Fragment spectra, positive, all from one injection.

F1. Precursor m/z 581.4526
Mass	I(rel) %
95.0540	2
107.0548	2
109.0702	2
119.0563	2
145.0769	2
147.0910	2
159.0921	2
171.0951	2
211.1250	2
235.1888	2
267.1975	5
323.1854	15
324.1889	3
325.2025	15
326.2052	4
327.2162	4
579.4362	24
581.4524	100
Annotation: Unassigned. tR 10.0 min.

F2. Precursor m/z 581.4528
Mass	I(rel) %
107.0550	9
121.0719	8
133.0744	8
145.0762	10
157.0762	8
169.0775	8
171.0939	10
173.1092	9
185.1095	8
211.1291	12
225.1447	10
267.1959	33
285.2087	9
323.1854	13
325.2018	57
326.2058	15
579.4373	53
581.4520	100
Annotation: By mass alone: 145.0762 C9H9N2+. Candidate ion formulas, none certain: C33H61N2O6+, score 0.17. tR 9.9 min.

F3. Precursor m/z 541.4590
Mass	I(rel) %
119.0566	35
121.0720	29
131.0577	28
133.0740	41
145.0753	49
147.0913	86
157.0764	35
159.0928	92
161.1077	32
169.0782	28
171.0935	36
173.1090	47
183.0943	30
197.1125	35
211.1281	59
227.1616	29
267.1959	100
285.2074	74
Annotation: By mass alone: 161.1077 C10H13N2+. tR 9.9 min.

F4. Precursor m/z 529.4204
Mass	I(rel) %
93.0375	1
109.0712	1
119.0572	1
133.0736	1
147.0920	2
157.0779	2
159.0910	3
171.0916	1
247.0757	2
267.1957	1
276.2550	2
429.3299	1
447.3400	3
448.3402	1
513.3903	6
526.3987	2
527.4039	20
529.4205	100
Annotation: Not annotated. tR 9.8 min.

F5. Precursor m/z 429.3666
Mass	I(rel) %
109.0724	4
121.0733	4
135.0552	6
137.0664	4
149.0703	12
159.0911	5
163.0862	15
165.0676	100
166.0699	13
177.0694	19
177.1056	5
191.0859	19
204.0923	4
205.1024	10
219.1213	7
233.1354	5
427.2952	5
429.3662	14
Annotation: By mass alone: 163.0862 C9H11N2O+. tR 9.7 min.

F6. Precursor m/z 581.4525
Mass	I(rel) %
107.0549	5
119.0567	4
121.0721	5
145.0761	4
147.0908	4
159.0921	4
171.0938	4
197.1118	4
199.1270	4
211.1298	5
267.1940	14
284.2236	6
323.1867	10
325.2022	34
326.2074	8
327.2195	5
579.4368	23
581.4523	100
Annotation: By mass alone: 145.0761 C9H9N2+. tR 10.0 min.

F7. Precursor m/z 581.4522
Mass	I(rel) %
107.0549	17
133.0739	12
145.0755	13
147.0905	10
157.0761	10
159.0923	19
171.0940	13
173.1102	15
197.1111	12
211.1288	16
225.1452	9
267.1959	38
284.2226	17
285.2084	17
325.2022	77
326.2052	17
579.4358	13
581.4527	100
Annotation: By mass alone: 145.0755 C9H9N2+. tR 9.9 min.

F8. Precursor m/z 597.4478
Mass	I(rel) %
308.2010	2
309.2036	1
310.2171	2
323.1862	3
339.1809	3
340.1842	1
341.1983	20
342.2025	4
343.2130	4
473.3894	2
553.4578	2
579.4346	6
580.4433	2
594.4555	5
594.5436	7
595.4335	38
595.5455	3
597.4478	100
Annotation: Neutral losses: H2O to 579.4346. Candidate ion formulas, none certain: C33H61N2O7+, score 0.82. Top candidate: [M+H]+ of C33H60N2O7. If C33H61N2O7+: fragment formulas: 553.4578 C32H61N2O5+, 339.1809 C18H27O6+, 323.1862 C18H27O5+, 310.2171 C21H28NO+, 308.2010 C21H26NO+. tR 10.0 min.

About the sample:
Sample origin: Sarcophyton glaucum
Mass spectrometer: maXis
Study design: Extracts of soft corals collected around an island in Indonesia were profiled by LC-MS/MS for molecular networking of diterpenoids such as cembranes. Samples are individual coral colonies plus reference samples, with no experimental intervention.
Setting: marine, 5-30 m depth
Extract: dichloromethane-methanol (1:1)
Material: soft coral, dried
Method: C18 reverse phase, ESI positive, maXis
Study: Indonesian Marine Soft Coral in Sabang Island 2020
MassIVE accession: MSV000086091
